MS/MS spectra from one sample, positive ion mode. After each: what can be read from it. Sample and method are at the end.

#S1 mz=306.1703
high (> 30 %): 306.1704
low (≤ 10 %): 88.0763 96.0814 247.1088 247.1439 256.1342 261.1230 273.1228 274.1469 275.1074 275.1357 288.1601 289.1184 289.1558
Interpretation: Best ion formula, uncertain: C17H24NO4+. Retention time: 3.9 min.

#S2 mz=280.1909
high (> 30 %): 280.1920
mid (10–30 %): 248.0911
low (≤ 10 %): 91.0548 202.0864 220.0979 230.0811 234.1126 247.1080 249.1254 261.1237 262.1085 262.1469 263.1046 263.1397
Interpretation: Best ion formula, uncertain: C16H26NO3+. A better scan would help confirm this. Retention time: 3.9 min.

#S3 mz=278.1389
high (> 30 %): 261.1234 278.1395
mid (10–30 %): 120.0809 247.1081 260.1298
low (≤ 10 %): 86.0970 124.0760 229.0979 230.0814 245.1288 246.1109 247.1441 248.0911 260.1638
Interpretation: Likely formula C15H19NO4 ([M+H]+, ion C15H20NO4+). Retention time: 3.9 min.

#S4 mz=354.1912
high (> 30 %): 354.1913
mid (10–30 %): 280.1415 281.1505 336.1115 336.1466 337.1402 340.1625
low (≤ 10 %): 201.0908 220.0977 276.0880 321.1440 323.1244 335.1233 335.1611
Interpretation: Likely metal adduct ion. (p = 0.63). Retention time: 3.9 min.

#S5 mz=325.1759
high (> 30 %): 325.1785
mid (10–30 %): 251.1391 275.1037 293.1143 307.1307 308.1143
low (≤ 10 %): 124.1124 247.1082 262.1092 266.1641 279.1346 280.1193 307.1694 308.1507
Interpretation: Best ion formula, uncertain: C16H25N2O5+. This ion alone may not settle the call. (p = 0.88). Retention time: 3.9 min.
Annotated peaks: m/z 325.1785 C16H25N2O5+ precursor | m/z 308.1507 C16H22NO5+ (loss of NH3) | m/z 280.1193 C14H18NO5+ (loss of C2H7N) | m/z 279.1346 C14H19N2O4+ (loss of C2H6O) | m/z 266.1641 C14H22N2O3+• | m/z 262.1092 C14H16NO4+ (loss of C2H9NO) | m/z 251.1391 C13H19N2O3+ (loss of C3H6O2) | m/z 247.1082 C13H15N2O3+ (loss of C3H10O2) | m/z 124.1124 C8H14N+

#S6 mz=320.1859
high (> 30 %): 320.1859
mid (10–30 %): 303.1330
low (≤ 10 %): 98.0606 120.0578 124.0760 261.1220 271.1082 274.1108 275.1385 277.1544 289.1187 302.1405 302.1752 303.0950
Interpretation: The ion is C18H26NO4+. A better scan would help confirm this. Retention time: 3.9 min.

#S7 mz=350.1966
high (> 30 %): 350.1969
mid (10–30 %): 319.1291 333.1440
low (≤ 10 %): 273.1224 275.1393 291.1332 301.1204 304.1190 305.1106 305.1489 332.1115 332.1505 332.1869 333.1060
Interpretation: Best ion formula, uncertain: C19H28NO5+. A better scan would help confirm this. Retention time: 3.9 min.

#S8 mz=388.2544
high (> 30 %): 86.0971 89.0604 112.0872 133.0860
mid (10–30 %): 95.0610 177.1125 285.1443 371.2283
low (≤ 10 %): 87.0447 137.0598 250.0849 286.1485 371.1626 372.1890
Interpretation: Best ion formula, uncertain: C16H38NO9+. (p = 0.74). Retention time: 3.9 min.
Annotated peaks: m/z 371.2283 C16H35O9+ (loss of NH3) | m/z 177.1125 C8H17O4+ | m/z 137.0598 C8H9O2+ | m/z 89.0604 C4H9O2+ | m/z 87.0447 C4H7O2+

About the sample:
Listed for the study as a whole: Synechococcus, environmental samples
Acquired on: Q Exactive
Run details: method: Pos mode, MS2
Project: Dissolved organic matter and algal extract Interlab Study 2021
